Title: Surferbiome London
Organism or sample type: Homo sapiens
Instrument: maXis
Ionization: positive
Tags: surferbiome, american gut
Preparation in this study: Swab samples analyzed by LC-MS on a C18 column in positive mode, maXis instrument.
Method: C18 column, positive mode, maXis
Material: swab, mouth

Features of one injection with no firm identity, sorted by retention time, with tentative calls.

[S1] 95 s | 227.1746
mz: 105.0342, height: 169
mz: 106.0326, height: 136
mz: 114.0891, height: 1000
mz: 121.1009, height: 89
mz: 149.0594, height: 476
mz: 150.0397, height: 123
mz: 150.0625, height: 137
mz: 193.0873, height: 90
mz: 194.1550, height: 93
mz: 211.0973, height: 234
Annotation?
Best ion formula, uncertain: C12H23N2O2+. A better scan would help confirm this. Some main peaks are unassigned, so the spectrum may be mixed.

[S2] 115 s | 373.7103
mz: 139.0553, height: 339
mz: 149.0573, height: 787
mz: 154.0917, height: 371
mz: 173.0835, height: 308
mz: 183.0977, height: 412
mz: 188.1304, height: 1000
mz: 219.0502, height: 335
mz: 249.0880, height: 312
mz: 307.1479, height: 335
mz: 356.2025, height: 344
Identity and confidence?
Not annotated.

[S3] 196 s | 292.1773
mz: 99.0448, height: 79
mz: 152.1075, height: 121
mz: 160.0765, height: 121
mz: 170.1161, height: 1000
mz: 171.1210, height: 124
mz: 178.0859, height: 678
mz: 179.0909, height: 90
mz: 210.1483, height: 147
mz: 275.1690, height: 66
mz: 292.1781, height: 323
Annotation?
Candidate ion formulas, none certain: C13H26NO6+, score 0.10.

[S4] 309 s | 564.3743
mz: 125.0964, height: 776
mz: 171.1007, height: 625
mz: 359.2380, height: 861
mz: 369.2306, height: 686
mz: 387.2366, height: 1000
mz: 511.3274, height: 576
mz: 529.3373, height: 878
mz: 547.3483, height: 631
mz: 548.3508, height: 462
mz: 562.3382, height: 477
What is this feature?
By mass alone: 125.0964 C8H13O+.

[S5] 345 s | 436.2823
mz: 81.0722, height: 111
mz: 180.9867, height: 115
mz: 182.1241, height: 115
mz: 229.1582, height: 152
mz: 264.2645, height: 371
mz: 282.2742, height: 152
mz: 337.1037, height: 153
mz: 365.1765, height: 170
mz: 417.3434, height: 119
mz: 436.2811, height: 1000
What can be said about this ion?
Unknown.

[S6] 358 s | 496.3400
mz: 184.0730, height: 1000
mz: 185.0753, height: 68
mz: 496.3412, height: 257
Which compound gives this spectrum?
The ion is C24H51NO7P+. A better scan would help confirm this.
Fragment ions: 184.0730 = C5H15NO4P+ | 496.3412 = C24H51NO7P+ (precursor)

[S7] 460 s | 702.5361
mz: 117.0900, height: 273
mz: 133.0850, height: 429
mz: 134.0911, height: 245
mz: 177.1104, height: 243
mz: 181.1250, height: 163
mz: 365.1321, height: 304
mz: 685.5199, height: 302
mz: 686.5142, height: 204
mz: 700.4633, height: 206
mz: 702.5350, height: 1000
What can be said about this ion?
Best ion formula, uncertain: C35H76NO12+. The call may need more than this one scan.

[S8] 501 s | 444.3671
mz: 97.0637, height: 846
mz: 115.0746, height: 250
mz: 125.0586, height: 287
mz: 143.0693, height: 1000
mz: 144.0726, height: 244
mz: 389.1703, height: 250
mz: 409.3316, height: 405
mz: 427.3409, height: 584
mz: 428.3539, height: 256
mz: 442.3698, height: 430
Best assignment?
Candidate ion formulas, none certain: C25H50NO5+, score 0.58. If C25H50NO5+: fragments: 427.3409 C25H47O5+, 409.3316 C25H45O4+, 143.0693 C7H11O3+, 125.0586 C7H9O2+, 115.0746 C6H11O2+, 97.0637 C6H9O+.
